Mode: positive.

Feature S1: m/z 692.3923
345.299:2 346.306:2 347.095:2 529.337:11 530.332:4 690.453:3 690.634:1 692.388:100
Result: Formula candidates: C37H59NO9P+ (score 0.10, explains 77%). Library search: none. Elutes at 1445 s.

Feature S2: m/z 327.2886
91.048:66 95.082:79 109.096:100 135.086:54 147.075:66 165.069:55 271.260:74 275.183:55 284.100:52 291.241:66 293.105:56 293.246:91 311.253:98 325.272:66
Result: No formula scored well. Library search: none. Elutes at 1447 s.

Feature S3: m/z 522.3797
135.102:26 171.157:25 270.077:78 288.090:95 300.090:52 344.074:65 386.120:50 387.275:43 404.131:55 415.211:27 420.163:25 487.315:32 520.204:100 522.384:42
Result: Small ions: 135.102 C6H15O3+. No formula scored well. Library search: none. Elutes at 1451 s.

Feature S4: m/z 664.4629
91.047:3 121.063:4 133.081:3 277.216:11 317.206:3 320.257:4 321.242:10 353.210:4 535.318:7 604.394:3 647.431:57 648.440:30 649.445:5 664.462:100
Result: [M+NH4]+ of C34H62O11; a weak lead is Oxtoxynol-10, CC(C)(C)CC(C)(C)c1ccc(OCCOCCOCCOCCOCCOCCOCCOCCOCCOCCO)cc1 or something close to it. (p = 0.51). Elutes at 1462 s.
Fragment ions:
- 277.216 C18H29O2+
- 320.257 C20H34NO2+
- 321.242 C20H33O3+
- 353.210 C23H29O3+
- 647.431 C34H63O11+ (loss of NH3)
- 664.462 C34H66NO11+ (precursor)
Candidates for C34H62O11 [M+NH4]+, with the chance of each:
- Oxtoxynol-10, CC(C)(C)CC(C)(C)c1ccc(OCCOCCOCCOCCOCCOCCOCCOCCOCCOCCO)cc1 (0.29)
- CCCCCC(C)(C)c1ccc(OCCOCCOCCOCCOCCOCCOCCOCCOCCOCCO)cc1 (0.07)
- CCCCCCCCc1ccc(OCCOCCOCCOCCOCCOCCOCCOCCOCCOCCO)cc1 (0.04)
- CCCCCCCCc1ccccc1OCCOCCOCCOCCOCCOCCOCCOCCOCCOCCO (0.04)
- something else (0.56)

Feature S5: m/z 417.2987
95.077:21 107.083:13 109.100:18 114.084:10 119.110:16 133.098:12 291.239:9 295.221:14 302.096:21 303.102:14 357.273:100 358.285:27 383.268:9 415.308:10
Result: Tentative composition C24H42NaO4+. (p = 0.59). Elutes at 1463 s.
Fragment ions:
- 109.100 C8H13+
- 357.273 C22H38NaO2+ (loss of C2H4O2)
- 358.285 C24H38O2+•

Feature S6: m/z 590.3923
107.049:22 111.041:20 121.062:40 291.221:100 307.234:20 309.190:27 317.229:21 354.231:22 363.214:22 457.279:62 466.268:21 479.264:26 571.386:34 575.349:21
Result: Small ions: 107.049 C7H7O+. No formula scored well. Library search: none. Elutes at 1465 s.

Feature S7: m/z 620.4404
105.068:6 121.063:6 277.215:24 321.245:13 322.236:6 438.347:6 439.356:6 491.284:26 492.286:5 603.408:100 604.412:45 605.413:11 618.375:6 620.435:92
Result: [M+NH4]+ of C32H58O10; a weak lead is Igepal CA, CC(C)(C)CC(C)(C)c1ccc(OCCOCCOCCOCCOCCOCCOCCOCCOCCO)cc1 or something close to it. (p = 0.52). Elutes at 1467 s.
Fragment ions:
- 277.215 C18H29O2+
- 321.245 C23H31N+•
- 322.236 C19H32NO3+
- 439.356 C30H47O2+
- 491.284 C24H43O10+
- 603.408 C32H59O10+ (loss of NH3)
- 620.435 C32H62NO10+ (precursor)
Candidates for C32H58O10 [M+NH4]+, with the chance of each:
- Igepal CA, CC(C)(C)CC(C)(C)c1ccc(OCCOCCOCCOCCOCCOCCOCCOCCOCCO)cc1 (0.31)
- something else (0.69)

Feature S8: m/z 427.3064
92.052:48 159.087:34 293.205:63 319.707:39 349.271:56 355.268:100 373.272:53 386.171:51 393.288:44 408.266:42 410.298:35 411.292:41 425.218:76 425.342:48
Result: Mass differences fit 3 H2O to 373.272. No formula scored well. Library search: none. Elutes at 1468 s.

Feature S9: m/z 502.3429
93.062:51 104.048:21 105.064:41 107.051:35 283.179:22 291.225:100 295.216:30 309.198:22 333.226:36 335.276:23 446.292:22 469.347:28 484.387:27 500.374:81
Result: Small ions: 104.048 C7H6N+. No formula scored well. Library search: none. Elutes at 1475 s.

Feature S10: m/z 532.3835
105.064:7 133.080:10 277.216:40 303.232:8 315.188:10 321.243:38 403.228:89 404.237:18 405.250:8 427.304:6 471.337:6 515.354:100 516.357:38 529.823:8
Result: [M+NH4]+ of C28H50O8; best candidate, uncertain: CC(C)(C)CC(C)(C)c1ccc(OCCOCCOCCOCCOCCOCCOCCO)cc1. Elutes at 1480 s.

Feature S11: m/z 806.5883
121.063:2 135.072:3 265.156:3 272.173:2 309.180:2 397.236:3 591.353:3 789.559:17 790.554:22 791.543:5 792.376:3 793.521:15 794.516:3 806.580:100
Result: Mass differences fit NH3 to 789.559. No formula scored well. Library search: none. Elutes at 1480 s.

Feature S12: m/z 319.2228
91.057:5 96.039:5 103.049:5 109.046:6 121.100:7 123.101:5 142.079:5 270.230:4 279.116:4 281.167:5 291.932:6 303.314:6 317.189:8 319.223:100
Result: Small ions: 121.100 C9H13+, 103.049 C3H7N2O2+. No formula scored well. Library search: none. Elutes at 1484 s.

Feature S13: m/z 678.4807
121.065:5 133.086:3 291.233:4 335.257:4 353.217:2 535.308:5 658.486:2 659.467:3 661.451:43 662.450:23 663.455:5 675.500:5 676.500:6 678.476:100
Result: Mass differences fit NH3 to 661.451. Small ions: 133.086 C6H13O3+. No formula scored well. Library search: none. Elutes at 1498 s.

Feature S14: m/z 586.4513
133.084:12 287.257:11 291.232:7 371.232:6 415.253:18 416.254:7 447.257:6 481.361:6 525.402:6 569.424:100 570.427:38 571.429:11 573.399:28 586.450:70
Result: Ion C29H64NO10+, likely [M+NH4]+ of C29H60O10; structure open. Class: Organooxygen compounds. (p = 0.82). Elutes at 1510 s.
Fragment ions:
- 133.084 C6H13O3+
- 287.257 C17H35O3+
- 291.232 C19H31O2+
- 415.253 C18H39O10+
- 569.424 C29H61O10+ (loss of NH3)
- 586.450 C29H64NO10+ (precursor)
Candidates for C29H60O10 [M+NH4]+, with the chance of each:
- CCCCCCCCCCCOCCOCCOCCOCCOCCOCCOCCOCCOCCO (0.49)
- something else (0.51)

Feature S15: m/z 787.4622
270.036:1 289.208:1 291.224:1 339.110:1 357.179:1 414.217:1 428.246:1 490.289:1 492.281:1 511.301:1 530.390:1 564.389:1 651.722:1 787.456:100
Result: Tentative composition C39H72KO13+. Another ion of the same compound would help confirm this. Elutes at 1518 s.

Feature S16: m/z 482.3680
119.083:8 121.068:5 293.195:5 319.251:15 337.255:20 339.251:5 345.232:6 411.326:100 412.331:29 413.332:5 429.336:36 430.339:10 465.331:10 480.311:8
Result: Formula candidates: C28H52NO3S+ (score 0.34, explains 51%). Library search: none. Elutes at 1525 s.

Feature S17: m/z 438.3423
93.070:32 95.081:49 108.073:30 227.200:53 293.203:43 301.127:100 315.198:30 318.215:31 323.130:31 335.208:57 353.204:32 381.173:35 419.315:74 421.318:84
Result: Small ions: 93.070 C7H9+. No formula scored well. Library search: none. Elutes at 1528 s.

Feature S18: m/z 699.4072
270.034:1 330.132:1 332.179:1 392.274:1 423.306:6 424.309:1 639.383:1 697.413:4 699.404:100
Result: Tentative composition C38H60NaO10+. (p = 0.71). Elutes at 1530 s.
Fragment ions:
- 423.306 C23H44NaO5+
- 639.383 C36H56NaO8+ (loss of C2H4O2)
- 699.404 C38H60NaO10+ (precursor)

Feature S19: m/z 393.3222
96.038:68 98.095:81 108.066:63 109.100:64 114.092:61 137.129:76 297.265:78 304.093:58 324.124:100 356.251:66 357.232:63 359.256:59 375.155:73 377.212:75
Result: Small ions: 108.066 C3H10NO3+. No formula scored well. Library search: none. Elutes at 1533 s.

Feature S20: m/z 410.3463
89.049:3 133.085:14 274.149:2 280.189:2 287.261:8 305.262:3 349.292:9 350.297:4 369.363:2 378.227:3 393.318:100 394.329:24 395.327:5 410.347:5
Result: Mass differences fit NH3 to 393.318. Formula candidates: C25H48NOS+ (score 0.28, explains 34%). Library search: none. Elutes at 1536 s.

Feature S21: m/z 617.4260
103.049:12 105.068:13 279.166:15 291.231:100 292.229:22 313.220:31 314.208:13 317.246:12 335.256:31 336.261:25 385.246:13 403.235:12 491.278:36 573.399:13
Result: Tentative composition C33H61O10+. Another ion of the same compound would help confirm this. Elutes at 1537 s.

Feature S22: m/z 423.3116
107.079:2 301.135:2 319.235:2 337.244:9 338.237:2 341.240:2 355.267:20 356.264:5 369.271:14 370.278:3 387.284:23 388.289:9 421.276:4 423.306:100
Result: Tentative composition C25H43O5+. Elutes at 1545 s.

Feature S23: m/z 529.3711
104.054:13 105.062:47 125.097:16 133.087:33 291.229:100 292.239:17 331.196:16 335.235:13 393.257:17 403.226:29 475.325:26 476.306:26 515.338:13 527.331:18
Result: Tentative composition C29H53O8+. Another ion of the same compound would help confirm this. Elutes at 1546 s.

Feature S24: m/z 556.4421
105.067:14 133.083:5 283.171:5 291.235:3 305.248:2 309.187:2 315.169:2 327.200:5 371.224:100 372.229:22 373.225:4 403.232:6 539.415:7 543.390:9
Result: Ion C28H62NO9+, likely [M+NH4]+ of C28H58O9; structure open. Class: Organooxygen compounds. (p = 0.89). Elutes at 1595 s.
Fragment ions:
- 327.200 C14H31O8+
- 371.224 C16H35O9+
- 539.415 C28H59O9+ (loss of NH3)
Candidates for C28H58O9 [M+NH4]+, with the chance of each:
- Octaethylene glycol monododecyl ether, CCCCCCCCCCCCOCCOCCOCCOCCOCCOCCOCCOCCO (0.47)
- CC(C)CC(C)CC(CC(C)C)OCCOCCOCCOCCOCCOCCOCCOCCO (0.06)
- something else (0.47)

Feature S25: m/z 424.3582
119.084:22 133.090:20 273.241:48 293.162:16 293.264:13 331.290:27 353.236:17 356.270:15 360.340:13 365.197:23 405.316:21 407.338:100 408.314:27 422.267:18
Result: Mass differences fit CH2O2 + H2O to 360.340. No formula scored well. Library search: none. Elutes at 1607 s.

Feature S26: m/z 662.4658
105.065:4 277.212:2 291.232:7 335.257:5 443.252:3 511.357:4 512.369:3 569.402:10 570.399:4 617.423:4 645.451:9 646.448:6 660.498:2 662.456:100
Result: Small ions: 105.065 C3H9N2O2+. No formula scored well. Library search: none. Elutes at 1649 s.

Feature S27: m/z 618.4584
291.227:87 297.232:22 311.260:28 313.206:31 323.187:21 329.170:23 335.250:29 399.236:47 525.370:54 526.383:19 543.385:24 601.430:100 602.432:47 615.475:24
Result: Tentative composition C33H64NO9+. A better scan would help confirm this. Elutes at 1652 s.

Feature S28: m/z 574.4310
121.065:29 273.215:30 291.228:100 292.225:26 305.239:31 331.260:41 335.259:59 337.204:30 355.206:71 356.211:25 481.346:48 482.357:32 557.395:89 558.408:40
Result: Small ions: 121.065 C8H9O+. No formula scored well. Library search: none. Elutes at 1657 s.

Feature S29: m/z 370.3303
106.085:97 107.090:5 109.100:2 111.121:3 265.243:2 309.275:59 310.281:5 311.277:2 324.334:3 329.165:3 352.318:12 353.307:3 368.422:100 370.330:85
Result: Tentative composition C22H44NO3+. A better scan would help confirm this. Elutes at 1663 s.

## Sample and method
Organism: Microbacteriaceae
Mass spectrometer: micrOTOF-Q II
Sample metadata: extract: ethyl acetate; material: bacterial culture extract; method: C18 reverse phase, ESI positive, micrOTOF-Q II; medium: A1 liquid medium; insecticidal activity class: C; setting: marine, Antarctica
Title: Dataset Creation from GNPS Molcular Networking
Tags: Marine, Bacteria
MassIVE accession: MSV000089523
